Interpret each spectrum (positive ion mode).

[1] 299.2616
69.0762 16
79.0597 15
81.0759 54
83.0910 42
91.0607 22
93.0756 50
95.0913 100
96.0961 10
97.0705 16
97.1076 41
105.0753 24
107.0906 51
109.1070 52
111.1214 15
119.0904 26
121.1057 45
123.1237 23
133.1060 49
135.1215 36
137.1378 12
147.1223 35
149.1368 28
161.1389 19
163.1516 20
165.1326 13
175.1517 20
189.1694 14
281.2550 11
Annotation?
Ion formula probably C18H35O3+. A better scan would help confirm this. Some main peaks are unassigned, so the spectrum may be mixed. Elutes at 6.8 min.

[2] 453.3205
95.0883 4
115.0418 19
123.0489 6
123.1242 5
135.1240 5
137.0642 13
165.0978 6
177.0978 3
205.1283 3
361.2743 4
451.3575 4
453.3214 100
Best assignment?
The ion is C24H46NaO6+. A better scan would help confirm this. Elutes at 6.9 min.

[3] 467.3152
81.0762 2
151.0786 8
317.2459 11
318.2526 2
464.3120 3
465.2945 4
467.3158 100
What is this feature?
Ion formula probably C28H44NaO4+. A better scan would help confirm this. Elutes at 7.2 min.

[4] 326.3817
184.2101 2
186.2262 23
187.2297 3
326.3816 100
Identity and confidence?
Ion formula probably C22H48N+. A better scan would help confirm this. Elutes at 7.4 min.

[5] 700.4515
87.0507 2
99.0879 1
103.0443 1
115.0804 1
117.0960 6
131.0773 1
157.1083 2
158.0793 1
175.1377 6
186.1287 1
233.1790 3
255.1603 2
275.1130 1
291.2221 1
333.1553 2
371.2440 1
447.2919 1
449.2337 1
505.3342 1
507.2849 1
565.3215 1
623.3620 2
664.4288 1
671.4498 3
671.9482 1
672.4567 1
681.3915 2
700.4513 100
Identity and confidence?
Precursor loses CO to 672.4567, 2 H2O to 664.4288. No formula scored well. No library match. Elutes at 7.9 min.

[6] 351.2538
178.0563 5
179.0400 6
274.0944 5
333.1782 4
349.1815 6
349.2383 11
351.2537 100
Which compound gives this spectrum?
The ion is C19H36NaO4+. This ion alone may not settle the call. Elutes at 6.6 min.

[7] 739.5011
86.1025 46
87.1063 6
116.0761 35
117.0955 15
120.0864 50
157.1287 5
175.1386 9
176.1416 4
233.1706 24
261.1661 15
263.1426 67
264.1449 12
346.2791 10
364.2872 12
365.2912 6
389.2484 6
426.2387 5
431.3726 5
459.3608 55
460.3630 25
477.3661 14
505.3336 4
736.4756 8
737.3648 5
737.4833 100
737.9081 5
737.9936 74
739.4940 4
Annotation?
The ion is C42H67N4O7+. A better scan would help confirm this. Elutes at 7.9 min.

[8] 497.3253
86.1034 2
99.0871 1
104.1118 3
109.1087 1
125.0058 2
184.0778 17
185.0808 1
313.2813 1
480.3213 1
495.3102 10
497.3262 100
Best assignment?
Ion formula probably C29H46NaO5+. A better scan would help confirm this. Elutes at 7.0 min.

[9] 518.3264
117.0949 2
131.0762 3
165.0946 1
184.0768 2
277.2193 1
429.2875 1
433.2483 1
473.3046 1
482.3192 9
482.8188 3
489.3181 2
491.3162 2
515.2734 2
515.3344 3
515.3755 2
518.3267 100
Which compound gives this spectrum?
Precursor loses HCN to 491.3162, CH3NO to 473.3046. Assigned ions: 491.3162 C25H48O7P+, 184.0768 C12H10NO+. Ion formula probably C26H49NO7P+. Elutes at 7.1 min.

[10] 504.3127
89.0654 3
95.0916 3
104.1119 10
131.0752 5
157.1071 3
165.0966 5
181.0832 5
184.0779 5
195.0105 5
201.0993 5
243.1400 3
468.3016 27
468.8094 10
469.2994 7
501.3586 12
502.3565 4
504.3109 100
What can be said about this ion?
Ion formula probably C25H47NO7P+. May be an in-source fragment. Elutes at 6.6 min.

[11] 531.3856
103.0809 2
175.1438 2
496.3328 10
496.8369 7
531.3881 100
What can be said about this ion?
Ion formula probably C27H56NaO8+. This ion alone may not settle the call. Elutes at 7.7 min.

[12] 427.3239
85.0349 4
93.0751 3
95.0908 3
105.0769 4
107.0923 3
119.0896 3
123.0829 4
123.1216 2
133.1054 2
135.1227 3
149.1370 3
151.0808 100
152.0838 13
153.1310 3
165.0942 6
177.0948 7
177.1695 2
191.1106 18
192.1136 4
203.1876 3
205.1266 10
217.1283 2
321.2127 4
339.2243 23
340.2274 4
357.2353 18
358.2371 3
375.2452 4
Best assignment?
Ion C28H43O3+, likely [M+H]+ of C28H42O3; structure open. Some main peaks are unassigned, so the spectrum may be mixed. Elutes at 7.2 min.

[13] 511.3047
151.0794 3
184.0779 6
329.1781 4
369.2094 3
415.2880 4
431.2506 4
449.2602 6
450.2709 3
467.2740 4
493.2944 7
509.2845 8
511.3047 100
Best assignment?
Precursor loses H2O to 493.2944. Ion formula probably C29H44NaO6+. A better scan would help confirm this. Elutes at 6.5 min.

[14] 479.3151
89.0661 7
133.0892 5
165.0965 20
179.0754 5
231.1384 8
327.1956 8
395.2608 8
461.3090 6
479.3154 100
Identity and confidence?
Ion formula probably C29H44NaO4+. A better scan would help confirm this. Elutes at 7.6 min.

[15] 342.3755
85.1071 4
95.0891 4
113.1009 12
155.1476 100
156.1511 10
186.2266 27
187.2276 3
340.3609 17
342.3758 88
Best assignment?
Ion formula probably C22H48NO+. The call may need more than this one scan. Some main peaks are unassigned, so the spectrum may be mixed. Elutes at 6.6 min.

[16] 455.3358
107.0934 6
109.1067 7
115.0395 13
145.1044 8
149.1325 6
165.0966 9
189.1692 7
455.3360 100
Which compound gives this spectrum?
Ion formula probably C24H48NaO6+. A better scan would help confirm this. Elutes at 7.3 min.

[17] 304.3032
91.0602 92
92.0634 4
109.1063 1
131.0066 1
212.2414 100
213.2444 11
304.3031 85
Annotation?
Ion formula probably C21H38N+. A better scan would help confirm this. Some main peaks are unassigned, so the spectrum may be mixed. Elutes at 6.4 min.

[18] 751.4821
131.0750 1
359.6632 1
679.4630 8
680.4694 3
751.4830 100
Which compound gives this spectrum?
Ion formula probably C36H72NaO14+. This ion alone may not settle the call. (p = 0.74). Elutes at 6.3 min.

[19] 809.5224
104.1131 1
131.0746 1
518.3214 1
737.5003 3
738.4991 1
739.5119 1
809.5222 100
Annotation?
Ion formula probably C39H78NaO15+. This ion alone may not settle the call. (p = 0.70). Elutes at 6.6 min.

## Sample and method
Organism: Mus musculus
Mass spectrometer: impact
Treatment: uninfected control
Material: feces
Infection phase: pre
Method: LC-MS C18 positive ESI, maXis Impact
Latitude and longitude as deposited: 32.84 N, 117.26 W
Extract: 50% methanol
Health: healthy
Time: day 0 post-infection
